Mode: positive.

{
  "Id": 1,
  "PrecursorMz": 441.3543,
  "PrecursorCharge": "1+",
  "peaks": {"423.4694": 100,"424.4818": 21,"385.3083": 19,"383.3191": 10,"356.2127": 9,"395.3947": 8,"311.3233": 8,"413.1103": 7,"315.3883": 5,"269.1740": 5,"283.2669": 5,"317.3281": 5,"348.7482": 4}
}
Best ion formula, uncertain: C24H50NaO5+. This ion alone may not settle the call. Some main peaks are unassigned, so the spectrum may be mixed. Retention time: 33.2 min.

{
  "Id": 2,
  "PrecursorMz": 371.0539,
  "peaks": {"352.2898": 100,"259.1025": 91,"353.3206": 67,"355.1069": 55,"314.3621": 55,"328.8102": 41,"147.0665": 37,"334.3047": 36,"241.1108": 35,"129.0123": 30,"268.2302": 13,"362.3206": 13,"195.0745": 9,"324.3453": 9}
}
Likely metal adduct ion. This scan alone may not settle the call. Retention time: 33.2 min.

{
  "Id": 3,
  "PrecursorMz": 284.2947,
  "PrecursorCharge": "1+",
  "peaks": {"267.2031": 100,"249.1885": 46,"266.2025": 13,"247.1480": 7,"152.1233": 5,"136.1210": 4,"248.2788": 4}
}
Best ion formula, uncertain: C18H38NO+. Some main peaks are unassigned, so the spectrum may be mixed. Retention time: 33.3 min.

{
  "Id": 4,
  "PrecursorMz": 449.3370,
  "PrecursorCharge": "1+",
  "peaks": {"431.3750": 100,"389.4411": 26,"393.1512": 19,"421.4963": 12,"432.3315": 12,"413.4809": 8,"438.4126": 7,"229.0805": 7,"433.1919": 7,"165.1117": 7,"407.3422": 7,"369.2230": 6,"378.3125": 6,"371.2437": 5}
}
Best ion formula, uncertain: C26H45N2O4+. This scan alone may not settle the call. Some main peaks are unassigned, so the spectrum may be mixed. Retention time: 33.3 min.

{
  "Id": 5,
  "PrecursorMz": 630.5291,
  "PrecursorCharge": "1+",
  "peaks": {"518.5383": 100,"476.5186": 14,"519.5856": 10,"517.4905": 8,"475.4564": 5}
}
Likely inorganic or metal-containing ion. Retention time: 33.3 min.

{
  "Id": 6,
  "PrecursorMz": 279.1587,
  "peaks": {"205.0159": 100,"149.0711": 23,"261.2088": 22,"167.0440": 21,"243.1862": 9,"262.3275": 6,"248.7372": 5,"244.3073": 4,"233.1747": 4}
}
The ion is C16H23O4+. This scan alone may not settle the call. Some main peaks are unassigned, so the spectrum may be mixed. Retention time: 33.5 min.

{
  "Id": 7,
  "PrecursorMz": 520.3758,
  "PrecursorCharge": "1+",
  "peaks": {"348.3622": [100, "C24H46N+"],"366.3725": [48, "C24H48NO+"],"520.3745": [25, "precursor"],"502.3654": [22, "C27H53NO5P+ (H2O lost)"],"446.3387": [13, "C24H49NO4P+ (C3H6O2 lost)"],"155.0107": [5, "C3H8O5P+"]}
}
Likely the lipid LPC O-19:2 (C27H54NO6P, [M+H]+). Retention time: 33.5 min.

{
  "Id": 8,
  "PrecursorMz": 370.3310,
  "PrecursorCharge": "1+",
  "peaks": {"352.3214": [100, "C22H42NO2+ (H2O lost)"],"334.3355": 32,"314.3797": 13,"353.3507": 6,"323.3412": 4}
}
C22H44NO3+; most likely C22H43NO3 as [M+H]+. No structure assigned. This scan alone may not settle the call. Retention time: 33.5 min.
Candidates for C22H43NO3 [M+H]+, with the chance of each: 2-acetamidoicosanoic acid, CCCCCCCCCCCCCCCCCCC(NC(C)=O)C(=O)O: 17% | none of these: 83%

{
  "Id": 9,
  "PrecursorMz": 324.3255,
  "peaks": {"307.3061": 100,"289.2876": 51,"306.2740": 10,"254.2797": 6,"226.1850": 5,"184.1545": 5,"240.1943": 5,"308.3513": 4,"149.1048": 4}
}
Best ion formula, uncertain: C21H42NO+. Some main peaks are unassigned, so the spectrum may be mixed. Retention time: 33.6 min.

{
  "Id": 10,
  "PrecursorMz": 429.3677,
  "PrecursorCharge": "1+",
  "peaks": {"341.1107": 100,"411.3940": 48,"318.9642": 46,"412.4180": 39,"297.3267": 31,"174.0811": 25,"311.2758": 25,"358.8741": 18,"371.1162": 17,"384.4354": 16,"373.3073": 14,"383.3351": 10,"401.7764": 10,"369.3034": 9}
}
Likely siloxane background ion. This scan alone may not settle the call. Retention time: 33.6 min.

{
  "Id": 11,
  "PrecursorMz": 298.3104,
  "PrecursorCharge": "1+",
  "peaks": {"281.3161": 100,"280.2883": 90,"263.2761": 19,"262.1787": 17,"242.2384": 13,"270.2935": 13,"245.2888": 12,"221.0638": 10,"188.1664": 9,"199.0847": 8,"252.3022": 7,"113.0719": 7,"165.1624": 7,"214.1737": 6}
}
Best ion formula, uncertain: C19H40NO+. Some main peaks are unassigned, so the spectrum may be mixed. Retention time: 33.8 min.

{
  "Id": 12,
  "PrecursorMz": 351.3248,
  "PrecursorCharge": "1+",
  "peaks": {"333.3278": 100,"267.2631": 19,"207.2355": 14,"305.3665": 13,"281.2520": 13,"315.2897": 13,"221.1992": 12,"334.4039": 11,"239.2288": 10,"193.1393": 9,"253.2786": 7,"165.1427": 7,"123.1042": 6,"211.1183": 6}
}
Best ion formula, uncertain: C23H43O2+. This scan alone may not settle the call. Some main peaks are unassigned, so the spectrum may be mixed. Retention time: 33.8 min.

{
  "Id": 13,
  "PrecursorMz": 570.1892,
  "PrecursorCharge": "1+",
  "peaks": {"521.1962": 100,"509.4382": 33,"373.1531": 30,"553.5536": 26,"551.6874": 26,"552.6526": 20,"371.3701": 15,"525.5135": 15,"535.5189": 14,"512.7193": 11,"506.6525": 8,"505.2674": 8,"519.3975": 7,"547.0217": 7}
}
Best ion formula, uncertain: C28H32N3O8S+. Some main peaks are unassigned, so the spectrum may be mixed. Retention time: 33.8 min.

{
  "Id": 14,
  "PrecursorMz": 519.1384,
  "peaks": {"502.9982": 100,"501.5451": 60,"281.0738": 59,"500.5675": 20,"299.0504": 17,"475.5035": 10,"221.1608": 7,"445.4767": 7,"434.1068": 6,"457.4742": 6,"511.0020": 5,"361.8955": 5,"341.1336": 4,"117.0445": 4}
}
Likely siloxane background ion. This scan alone may not settle the call. Retention time: 33.8 min.

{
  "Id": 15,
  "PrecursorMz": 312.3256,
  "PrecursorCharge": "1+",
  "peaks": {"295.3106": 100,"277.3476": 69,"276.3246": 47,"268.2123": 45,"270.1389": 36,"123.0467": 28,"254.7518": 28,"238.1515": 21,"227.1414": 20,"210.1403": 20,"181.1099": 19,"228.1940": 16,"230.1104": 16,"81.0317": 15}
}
The ion is C20H42NO+. This scan alone may not settle the call. Some main peaks are unassigned, so the spectrum may be mixed. Retention time: 33.9 min.

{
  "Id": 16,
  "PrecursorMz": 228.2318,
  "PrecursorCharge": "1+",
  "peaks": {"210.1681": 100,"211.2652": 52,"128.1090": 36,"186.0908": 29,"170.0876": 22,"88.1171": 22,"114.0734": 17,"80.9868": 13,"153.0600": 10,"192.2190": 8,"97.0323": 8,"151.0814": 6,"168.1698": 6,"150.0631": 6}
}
Best ion formula, uncertain: C14H30NO+. This scan alone may not settle the call. Some main peaks are unassigned, so the spectrum may be mixed. Retention time: 33.9 min.

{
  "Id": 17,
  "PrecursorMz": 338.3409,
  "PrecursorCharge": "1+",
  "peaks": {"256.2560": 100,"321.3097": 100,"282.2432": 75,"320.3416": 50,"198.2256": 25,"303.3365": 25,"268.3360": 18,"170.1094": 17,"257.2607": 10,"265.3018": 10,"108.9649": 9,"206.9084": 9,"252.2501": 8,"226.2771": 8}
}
Best ion formula, uncertain: C22H44NO+. This scan alone may not settle the call. Some main peaks are unassigned, so the spectrum may be mixed. Retention time: 33.9 min.

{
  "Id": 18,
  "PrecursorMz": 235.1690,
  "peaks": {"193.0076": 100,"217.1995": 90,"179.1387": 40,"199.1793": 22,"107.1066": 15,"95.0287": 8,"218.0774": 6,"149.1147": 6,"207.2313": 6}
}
The ion is C15H23O2+. This scan alone may not settle the call. Some main peaks are unassigned, so the spectrum may be mixed. Retention time: 34.0 min.

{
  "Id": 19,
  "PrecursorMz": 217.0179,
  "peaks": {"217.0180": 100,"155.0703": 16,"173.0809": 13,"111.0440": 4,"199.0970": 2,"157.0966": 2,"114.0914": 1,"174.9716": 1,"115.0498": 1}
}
Small ions: 111.0440 C6H7O2+. Retention time: 34.0 min.

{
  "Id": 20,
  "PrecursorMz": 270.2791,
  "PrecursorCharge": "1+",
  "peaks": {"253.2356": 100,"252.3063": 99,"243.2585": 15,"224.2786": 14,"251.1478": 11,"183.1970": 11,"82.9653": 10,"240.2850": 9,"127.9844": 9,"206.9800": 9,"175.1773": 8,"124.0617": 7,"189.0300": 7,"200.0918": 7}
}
Best ion formula, uncertain: C17H36NO+. This scan alone may not settle the call. Some main peaks are unassigned, so the spectrum may be mixed. Retention time: 34.1 min.

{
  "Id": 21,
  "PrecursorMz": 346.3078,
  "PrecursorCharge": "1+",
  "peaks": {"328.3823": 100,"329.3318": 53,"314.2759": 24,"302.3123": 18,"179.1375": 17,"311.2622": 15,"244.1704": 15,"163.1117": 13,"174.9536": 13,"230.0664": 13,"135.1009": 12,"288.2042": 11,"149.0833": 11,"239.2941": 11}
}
Best ion formula, uncertain: C21H41NNaO+. This ion alone may not settle the call. Some main peaks are unassigned, so the spectrum may be mixed. Retention time: 34.1 min.

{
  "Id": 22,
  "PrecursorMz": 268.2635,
  "peaks": {"268.2633": [100, "precursor"],"233.2264": [19, "C17H29+ (H2O + NH3 lost)"],"251.2369": [18, "C17H31O+ (NH3 lost)"],"149.1323": 4,"97.1008": [4, "C7H13+"],"114.0911": [3, "C6H12NO+"],"227.9252": 3,"135.1170": [3, "C10H15+"],"111.1166": [3, "C8H15+"],"109.1009": [3, "C8H13+"],"163.1481": 3,"128.9533": 3,"128.1067": [3, "C7H14NO+"],"95.0854": [3, "C7H11+"]}
}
A weak lead: FA 17:1 amide, C17H33NO, [M+H]+. Retention time: 34.1 min.

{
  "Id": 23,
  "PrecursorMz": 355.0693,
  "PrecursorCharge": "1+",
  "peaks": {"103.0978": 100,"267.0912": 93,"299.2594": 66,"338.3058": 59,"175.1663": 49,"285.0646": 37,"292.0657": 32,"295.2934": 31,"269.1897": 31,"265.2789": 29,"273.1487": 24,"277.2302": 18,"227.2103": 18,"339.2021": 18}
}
Likely siloxane background ion. This scan alone may not settle the call. Retention time: 34.2 min.

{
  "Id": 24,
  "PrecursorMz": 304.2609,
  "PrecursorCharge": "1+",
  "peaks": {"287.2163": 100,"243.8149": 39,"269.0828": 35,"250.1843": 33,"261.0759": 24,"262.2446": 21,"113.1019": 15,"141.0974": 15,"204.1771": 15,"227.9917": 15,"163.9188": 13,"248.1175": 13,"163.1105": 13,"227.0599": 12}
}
The ion is C18H35NNaO+. This ion alone may not settle the call. Some main peaks are unassigned, so the spectrum may be mixed. Retention time: 34.3 min.

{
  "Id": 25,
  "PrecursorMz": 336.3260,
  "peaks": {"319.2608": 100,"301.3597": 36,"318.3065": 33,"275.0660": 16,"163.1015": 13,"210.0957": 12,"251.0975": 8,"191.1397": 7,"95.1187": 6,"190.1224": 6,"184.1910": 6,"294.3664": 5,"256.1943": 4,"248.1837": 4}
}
Best ion formula, uncertain: C22H42NO+. This scan alone may not settle the call. Some main peaks are unassigned, so the spectrum may be mixed. Retention time: 34.3 min.

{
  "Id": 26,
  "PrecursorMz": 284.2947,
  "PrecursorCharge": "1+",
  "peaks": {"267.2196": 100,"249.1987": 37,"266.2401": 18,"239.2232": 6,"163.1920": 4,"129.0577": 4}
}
Best ion formula, uncertain: C18H38NO+. This scan alone may not settle the call. Some main peaks are unassigned, so the spectrum may be mixed. Retention time: 34.3 min.

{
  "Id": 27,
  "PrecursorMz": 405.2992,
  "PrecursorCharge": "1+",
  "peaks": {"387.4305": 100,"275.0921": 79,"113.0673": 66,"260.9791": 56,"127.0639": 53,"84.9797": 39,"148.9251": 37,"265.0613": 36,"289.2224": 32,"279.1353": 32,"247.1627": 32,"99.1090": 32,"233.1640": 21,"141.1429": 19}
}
Best ion formula, uncertain: C25H41O4+. This scan alone may not settle the call. Some main peaks are unassigned, so the spectrum may be mixed. Retention time: 34.4 min.

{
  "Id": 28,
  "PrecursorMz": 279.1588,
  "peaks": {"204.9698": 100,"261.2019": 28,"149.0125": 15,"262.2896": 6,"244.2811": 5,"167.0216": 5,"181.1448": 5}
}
The ion is C16H23O4+. This scan alone may not settle the call. Some main peaks are unassigned, so the spectrum may be mixed. Retention time: 34.5 min.

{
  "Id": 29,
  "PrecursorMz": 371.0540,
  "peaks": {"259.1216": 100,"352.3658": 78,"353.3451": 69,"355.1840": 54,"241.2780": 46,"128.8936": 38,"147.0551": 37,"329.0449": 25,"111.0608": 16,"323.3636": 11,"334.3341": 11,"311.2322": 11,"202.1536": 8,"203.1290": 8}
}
Likely metal adduct ion. This scan alone may not settle the call. Retention time: 34.5 min.

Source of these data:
Organism: Homo sapiens
Mass spectrometer: LTQ Orbitrap Velos
Study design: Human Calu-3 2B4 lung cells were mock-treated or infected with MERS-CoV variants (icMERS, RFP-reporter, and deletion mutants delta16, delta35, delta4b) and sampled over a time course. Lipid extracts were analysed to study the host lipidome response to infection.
Material: Calu-3 2B4 cells
Time: 24 hours
Treatment: mock infection
Method: lipidomics, positive mode
Study: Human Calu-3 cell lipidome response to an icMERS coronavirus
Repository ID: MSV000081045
